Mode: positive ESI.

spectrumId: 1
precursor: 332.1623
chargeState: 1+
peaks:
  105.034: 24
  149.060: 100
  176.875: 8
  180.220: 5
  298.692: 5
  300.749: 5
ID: Tentative composition C16H27ClNO4+. Confidence 0.57. It comes off at 1176 s. Collision energy 35.
Structure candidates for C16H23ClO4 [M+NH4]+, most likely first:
O=C(OCCOCCOCCCCCCl)c1ccccc1 (in silico): 19%
something else: 81%
Annotated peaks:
105.034 C7H5O+
149.060 C9H9O2+

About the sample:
Organism or sample type: Vibrio cholerae
Instrument: Thermo Fusion Orbitrap
Sample metadata: strain: N16961 background; material: bacterial cells; method: hilic pos; sample source: Bacterial origin; factor: mutanat
Title: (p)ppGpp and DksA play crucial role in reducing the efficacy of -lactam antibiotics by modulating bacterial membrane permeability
